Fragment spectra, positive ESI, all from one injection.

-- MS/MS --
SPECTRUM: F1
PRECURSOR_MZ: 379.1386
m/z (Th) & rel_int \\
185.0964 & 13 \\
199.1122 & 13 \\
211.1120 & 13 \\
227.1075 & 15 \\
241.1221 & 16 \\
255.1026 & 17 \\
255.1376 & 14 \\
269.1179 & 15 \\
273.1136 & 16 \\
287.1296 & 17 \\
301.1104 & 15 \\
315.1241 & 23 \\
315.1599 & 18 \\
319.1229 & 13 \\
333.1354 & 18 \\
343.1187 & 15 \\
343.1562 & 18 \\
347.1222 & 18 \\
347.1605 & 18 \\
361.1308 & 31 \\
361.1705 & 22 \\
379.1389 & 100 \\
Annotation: Ion formula C19H23O8+; adduct and structure open. (p = 0.98). Retention time: 4.7 min.
Peaks:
185.0964 C13H13O+
199.1122 C14H15O+
211.1120 C15H15O+
227.1075 C15H15O2+
241.1221 C16H17O2+
255.1026 C16H15O3+
255.1376 C17H19O2+
269.1179 C17H17O3+
315.1241 C18H19O5+ loss of CH2O2 + H2O
343.1187 C19H19O6+ loss of 2 H2O
379.1389 precursor

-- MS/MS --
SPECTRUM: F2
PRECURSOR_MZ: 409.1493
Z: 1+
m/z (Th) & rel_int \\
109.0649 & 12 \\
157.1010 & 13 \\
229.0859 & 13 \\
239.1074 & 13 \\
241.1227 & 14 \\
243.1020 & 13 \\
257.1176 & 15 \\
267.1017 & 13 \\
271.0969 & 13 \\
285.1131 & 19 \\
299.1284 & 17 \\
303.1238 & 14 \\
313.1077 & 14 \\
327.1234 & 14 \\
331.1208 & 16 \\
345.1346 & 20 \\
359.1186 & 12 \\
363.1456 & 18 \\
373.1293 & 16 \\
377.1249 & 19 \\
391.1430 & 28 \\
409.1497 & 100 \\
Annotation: Ion C20H25O9+, likely [M+H]+ of C20H24O9; structure open. (p = 0.91). Retention time: 4.7 min.
Peaks:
109.0649 C7H9O+
157.1010 C12H13+
229.0859 C14H13O3+
239.1074 C16H15O2+
241.1227 C16H17O2+
243.1020 C15H15O3+
257.1176 C16H17O3+
267.1017 C17H15O3+
271.0969 C16H15O4+
285.1131 C17H17O4+
299.1284 C18H19O4+
303.1238 C17H19O5+
313.1077 C18H17O5+ loss of C2H8O4
327.1234 C19H19O5+ loss of CH6O4
345.1346 C19H21O6+ loss of CH2O2 + H2O
363.1456 C19H23O7+ loss of CH2O2
373.1293 C20H21O7+ loss of 2 H2O
409.1497 precursor

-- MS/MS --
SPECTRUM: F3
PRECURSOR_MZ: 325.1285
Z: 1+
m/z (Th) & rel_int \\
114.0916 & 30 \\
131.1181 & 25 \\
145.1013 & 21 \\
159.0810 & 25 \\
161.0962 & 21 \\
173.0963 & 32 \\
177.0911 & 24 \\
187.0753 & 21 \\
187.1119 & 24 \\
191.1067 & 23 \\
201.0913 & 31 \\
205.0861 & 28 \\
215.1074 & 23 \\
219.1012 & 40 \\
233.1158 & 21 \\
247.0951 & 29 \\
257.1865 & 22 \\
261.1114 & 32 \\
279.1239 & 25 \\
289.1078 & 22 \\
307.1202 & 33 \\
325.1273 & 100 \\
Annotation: Ion C16H21O7+, likely [M+H]+ of C16H20O7; structure open. (p = 0.82). Retention time: 4.7 min.
Peaks:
159.0810 C11H11O+
161.0962 C11H13O+
173.0963 C12H13O+
177.0911 C11H13O2+
187.0753 C12H11O2+
187.1119 C13H15O+
191.1067 C12H15O2+
201.0913 C13H13O2+
205.0861 C12H13O3+
215.1074 C14H15O2+
219.1012 C13H15O3+
261.1114 C15H17O4+ loss of CH2O2 + H2O
279.1239 C15H19O5+ loss of CH2O2
289.1078 C16H17O5+ loss of 2 H2O
325.1273 precursor

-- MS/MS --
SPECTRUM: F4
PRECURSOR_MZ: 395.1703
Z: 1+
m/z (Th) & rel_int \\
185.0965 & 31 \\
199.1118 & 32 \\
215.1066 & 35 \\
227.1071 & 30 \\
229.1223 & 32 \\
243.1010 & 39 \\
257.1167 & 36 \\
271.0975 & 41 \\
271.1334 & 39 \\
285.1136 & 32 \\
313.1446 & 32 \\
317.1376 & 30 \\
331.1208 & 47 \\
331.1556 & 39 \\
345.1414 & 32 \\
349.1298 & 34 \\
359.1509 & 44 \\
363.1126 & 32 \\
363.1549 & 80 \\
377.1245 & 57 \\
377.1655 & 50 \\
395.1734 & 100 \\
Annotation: Ion C20H27O8+, likely [M+H]+ of C20H26O8; structure open. (p = 0.95). Retention time: 4.7 min.
Peaks:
185.0965 C13H13O+
199.1118 C14H15O+
215.1066 C14H15O2+
227.1071 C15H15O2+
229.1223 C15H17O2+
243.1010 C15H15O3+
257.1167 C16H17O3+
271.1334 C17H19O3+
313.1446 C19H21O4+ loss of CH6O4
317.1376 C18H21O5+ loss of C2H6O3
349.1298 C18H21O7+ loss of C2H6O
395.1734 precursor

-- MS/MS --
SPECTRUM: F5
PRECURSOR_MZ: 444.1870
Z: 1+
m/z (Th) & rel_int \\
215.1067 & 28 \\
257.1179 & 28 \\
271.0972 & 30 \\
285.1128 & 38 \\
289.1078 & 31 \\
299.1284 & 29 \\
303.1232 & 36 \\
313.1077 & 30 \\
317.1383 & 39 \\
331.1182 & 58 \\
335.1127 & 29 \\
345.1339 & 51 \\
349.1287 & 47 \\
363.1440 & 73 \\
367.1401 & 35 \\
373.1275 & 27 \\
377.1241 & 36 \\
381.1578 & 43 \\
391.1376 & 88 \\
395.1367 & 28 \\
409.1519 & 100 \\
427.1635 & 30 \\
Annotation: Ion C20H30NO10+, likely [M+NH4]+ of C20H26O10; structure open. (p = 0.97). Retention time: 4.7 min.
Peaks:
215.1067 C14H15O2+
285.1128 C17H17O4+
299.1284 C18H19O4+
303.1232 C17H19O5+
313.1077 C18H17O5+
317.1383 C18H21O5+
331.1182 C18H19O6+
335.1127 C17H19O7+
345.1339 C19H21O6+ loss of CH9NO4
349.1287 C18H21O7+ loss of C2H9NO3
363.1440 C19H23O7+ loss of CH7NO3
367.1401 C18H23O8+ loss of C2H7NO2
373.1275 C20H21O7+ loss of H9NO3
377.1241 C19H21O8+ loss of CH9NO2

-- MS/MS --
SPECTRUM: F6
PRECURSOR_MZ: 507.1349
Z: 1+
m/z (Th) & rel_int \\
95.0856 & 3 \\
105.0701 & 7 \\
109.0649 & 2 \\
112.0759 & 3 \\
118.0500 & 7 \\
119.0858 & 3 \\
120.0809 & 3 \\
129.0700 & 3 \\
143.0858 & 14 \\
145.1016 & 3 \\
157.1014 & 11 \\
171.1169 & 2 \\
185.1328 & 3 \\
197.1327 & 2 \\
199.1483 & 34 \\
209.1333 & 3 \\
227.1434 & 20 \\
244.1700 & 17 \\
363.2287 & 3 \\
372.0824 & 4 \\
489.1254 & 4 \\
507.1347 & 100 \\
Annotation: Neutral losses: H2O to 489.1254. Low-mass fragments fit 171.1169 C13H15+, 157.1014 C12H13+, 143.0858 C11H11+, 129.0700 C10H9+, 120.0809 C8H10N+, 119.0858 C9H11+, 118.0500 C4H8NO3+, 112.0759 C6H10NO+, 109.0649 C7H9O+, 105.0701 C8H9+, 95.0856 C7H11+. Retention time: 4.8 min.

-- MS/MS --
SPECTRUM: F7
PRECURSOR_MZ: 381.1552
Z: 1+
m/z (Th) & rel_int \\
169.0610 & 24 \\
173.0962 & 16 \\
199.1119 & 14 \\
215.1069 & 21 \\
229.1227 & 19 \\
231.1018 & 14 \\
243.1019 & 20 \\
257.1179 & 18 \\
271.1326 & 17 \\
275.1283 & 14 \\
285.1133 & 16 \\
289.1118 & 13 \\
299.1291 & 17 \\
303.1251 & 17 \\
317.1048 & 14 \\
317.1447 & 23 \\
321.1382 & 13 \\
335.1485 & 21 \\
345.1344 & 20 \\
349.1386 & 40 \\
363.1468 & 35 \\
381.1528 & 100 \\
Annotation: Ion formula probably C19H25O8+. (p = 0.57). Retention time: 4.8 min.
Peaks:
173.0962 C12H13O+
199.1119 C14H15O+
215.1069 C14H15O2+
229.1227 C15H17O2+
231.1018 C14H15O3+
243.1019 C15H15O3+
257.1179 C16H17O3+
271.1326 C17H19O3+
275.1283 C16H19O4+
285.1133 C17H17O4+ loss of C2H8O4
299.1291 C18H19O4+ loss of CH6O4
335.1485 C18H23O6+ loss of CH2O2
345.1344 C19H21O6+ loss of 2 H2O
381.1528 precursor

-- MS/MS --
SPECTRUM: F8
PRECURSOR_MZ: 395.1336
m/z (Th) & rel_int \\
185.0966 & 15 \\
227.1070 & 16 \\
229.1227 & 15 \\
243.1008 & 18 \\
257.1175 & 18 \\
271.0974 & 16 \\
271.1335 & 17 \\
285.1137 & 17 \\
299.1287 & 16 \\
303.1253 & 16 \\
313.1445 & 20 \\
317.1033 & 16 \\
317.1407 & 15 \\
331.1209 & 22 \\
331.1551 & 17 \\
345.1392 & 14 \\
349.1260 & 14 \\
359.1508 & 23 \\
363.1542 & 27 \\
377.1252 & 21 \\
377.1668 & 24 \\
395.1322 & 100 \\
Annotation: Ion C19H23O9+, likely [M+H]+ of C19H22O9; structure open. A better scan would help confirm this. (p = 0.88). Retention time: 4.7 min.
Peaks:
185.0966 C13H13O+
227.1070 C15H15O2+
229.1227 C15H17O2+
257.1175 C16H17O3+
271.0974 C16H15O4+
271.1335 C17H19O3+
299.1287 C18H19O4+ loss of CH4O5
317.1033 C17H17O6+ loss of C2H6O3
395.1322 precursor

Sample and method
Source given for the study: environmental samples
Instrument: Q Exactive
Study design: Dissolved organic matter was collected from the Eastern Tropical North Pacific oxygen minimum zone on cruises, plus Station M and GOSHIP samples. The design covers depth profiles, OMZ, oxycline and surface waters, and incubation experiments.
Setting: Station M
Extract: solid phase extraction (PPL), methanol
Method: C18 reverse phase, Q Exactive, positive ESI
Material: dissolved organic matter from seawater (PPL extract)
Data set: Lab ETNP 2017 and 2018
MassIVE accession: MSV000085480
